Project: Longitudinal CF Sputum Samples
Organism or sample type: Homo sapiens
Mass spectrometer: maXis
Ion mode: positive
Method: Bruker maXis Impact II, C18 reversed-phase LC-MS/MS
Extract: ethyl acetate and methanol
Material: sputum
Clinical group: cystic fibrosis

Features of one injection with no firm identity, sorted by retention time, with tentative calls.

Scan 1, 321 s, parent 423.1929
{"moz": [380.9890, 367.1281, 367.0159, 349.1181, 346.2090, 339.1431, 333.9281, 331.1021, 289.0296, 279.1667, 268.8689, 267.1676, 244.0074, 226.9371, 207.1544, 195.0876, 191.0527, 190.0510, 172.0400, 165.0881, 164.9857, 81.0706], "int": [0.061, 0.115, 0.111, 0.149, 0.067, 0.087, 0.065, 0.099, 0.070, 0.075, 0.069, 0.064, 0.098, 0.074, 0.062, 0.088, 0.252, 1.000, 0.346, 0.075, 0.074, 0.096], "ann": ["", "C20H19N2O5+ (C4H8 lost)", "", "C20H17N2O4+ (C4H10O lost)", "", "", "", "", "", "", "", "", "", "", "", "", "", "", "C10H6NO2+", "", "", "C6H9+"]}
What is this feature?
C24H27N2O5+; most likely C24H26N2O5 as [M+H]+. No structure assigned. A better scan would help confirm this.

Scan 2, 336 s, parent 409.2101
{"moz": [353.1563, 336.1506, 335.1390, 304.1175, 281.0935, 263.0759, 191.0479, 190.0510, 173.0420, 172.0396, 171.0556, 164.1093, 144.0425], "int": [0.031, 0.035, 0.254, 0.032, 0.027, 0.025, 0.036, 1.000, 0.069, 0.509, 0.027, 0.023, 0.027], "ann": ["", "", "C20H19N2O3+ (C4H10O lost)", "", "", "", "", "", "", "C10H6NO2+", "", "", ""]}
Which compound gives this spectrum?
Best ion formula, uncertain: C24H29N2O4+. A better scan would help confirm this.

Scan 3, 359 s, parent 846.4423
{"moz": [659.5986, 656.2236, 644.3633, 642.3241, 594.2344, 484.3181, 479.2244, 437.1886, 416.2084, 415.2079, 352.9005, 339.2920, 281.1381, 249.1614, 186.1254, 185.0974, 185.0723, 135.0824, 125.0624, 120.0884, 119.0875, 110.0738], "int": [0.151, 0.098, 0.087, 0.097, 0.092, 0.169, 0.101, 1.000, 0.195, 0.798, 0.091, 0.089, 0.110, 0.089, 0.092, 0.097, 0.110, 0.229, 0.103, 0.174, 0.290, 0.087], "ann": ["", "", "C32H54NO12+", "C35H48NO10+", "C32H36NO10+", "C33H42NO2+", "", "C33H25O+", "", "", "", "", "C15H21O5+", "C19H21+", "", "", "", "", "", "", "", ""]}
What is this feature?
Best ion formula, uncertain: C48H64NO12+. Another ion of the same compound would help confirm this.

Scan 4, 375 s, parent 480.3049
{"moz": [339.2911, 337.2780, 337.1003, 308.2913, 299.0107, 295.1114, 287.1301, 262.1565, 247.2616, 245.1739, 242.9672, 215.0158, 197.0072, 184.1129, 184.0723, 165.1278, 164.9224, 149.0595, 125.0027, 123.1207, 107.0835, 105.0762], "int": [0.310, 0.076, 0.147, 0.091, 0.086, 0.074, 0.120, 0.097, 0.074, 0.076, 0.107, 0.090, 0.086, 0.076, 1.000, 0.129, 0.097, 0.112, 0.161, 0.108, 0.074, 0.147], "ann": ["C21H39O3+", "", "", "", "", "", "", "", "", "C13H25O4+", "", "", "", "C13H14N+", "C5H15NO4P+", "C11H17O+", "", "C9H9O2+", "", "", "", ""]}
Which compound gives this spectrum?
Best ion formula, uncertain: C23H47NO7P+. Likely class: Glycerophospholipids.

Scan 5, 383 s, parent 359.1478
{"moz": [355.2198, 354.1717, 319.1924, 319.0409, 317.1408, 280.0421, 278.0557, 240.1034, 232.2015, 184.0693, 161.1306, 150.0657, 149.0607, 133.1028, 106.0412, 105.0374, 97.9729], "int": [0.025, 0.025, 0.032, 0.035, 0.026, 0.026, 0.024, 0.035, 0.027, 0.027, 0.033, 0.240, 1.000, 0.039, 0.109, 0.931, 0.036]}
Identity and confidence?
Best ion formula, uncertain: C20H23O6+. Another ion of the same compound would help confirm this. Much of the strong signal is not assigned to this ion.

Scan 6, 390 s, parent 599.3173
{"moz": [562.3111, 537.2773, 515.2473, 501.2656, 483.2452, 447.0773, 428.0959, 419.1691, 340.2921, 339.2880, 337.2747, 304.9434, 282.9053, 272.1624, 269.0839, 264.9673, 183.1697, 155.0067, 139.1356, 130.0509, 121.0627, 112.0823], "int": [0.066, 0.067, 0.069, 0.063, 0.082, 0.093, 0.060, 0.060, 0.150, 1.000, 0.072, 0.064, 0.076, 0.063, 0.080, 0.101, 0.058, 0.078, 0.058, 0.076, 0.059, 0.101], "ann": ["", "C25H46O10P+ (C2H6O2 lost)", "", "", "", "", "", "C15H32O11P+", "", "C21H39O3+", "C21H37O3+", "", "", "", "C9H17O9+", "", "", "", "", "", "", ""]}
What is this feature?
Probably LPI 18:1, C27H51O12P, as [M+H]+.

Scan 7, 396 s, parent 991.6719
{"moz": [991.6782, 904.8181, 882.9139, 778.8708, 670.8851, 518.3139, 510.3460, 497.3365, 496.3357, 459.2657, 452.2794, 388.2123, 358.1661, 346.7028, 341.1371, 273.1207, 258.1108, 213.1130, 184.0739, 140.9749, 133.0634, 105.1115], "int": [0.289, 0.082, 0.079, 0.080, 0.080, 0.199, 0.075, 0.205, 1.000, 0.077, 0.090, 0.086, 0.314, 0.081, 0.094, 0.074, 0.073, 0.071, 0.906, 0.099, 0.076, 0.074], "ann": ["precursor", "", "", "", "", "", "", "", "", "", "", "", "", "", "", "", "", "", "", "", "C9H9O+", ""]}
Identity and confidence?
The ion is C48H101N2O14P2+. A better scan would help confirm this.

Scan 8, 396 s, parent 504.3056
{"moz": [445.2289, 376.9102, 364.2896, 363.2868, 333.3026, 332.2900, 184.0733, 163.1545, 149.1339, 145.1041, 135.1166, 123.1170, 121.1027, 119.0874, 109.1007, 107.0900, 105.0728, 104.1085, 95.0926, 93.0737, 81.0778, 79.0598], "int": [0.059, 0.044, 0.270, 1.000, 0.096, 0.085, 0.174, 0.066, 0.058, 0.062, 0.074, 0.069, 0.125, 0.058, 0.048, 0.158, 0.073, 0.253, 0.096, 0.081, 0.050, 0.058], "ann": ["", "", "", "C23H39O3+", "", "", "C5H15NO4P+", "", "", "", "C10H15+", "C9H15+", "", "", "C8H13+", "", "", "", "", "", "", ""]}
What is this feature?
The ion is C25H47NO7P+. Likely class: Glycerophospholipids. A better scan would help confirm this.
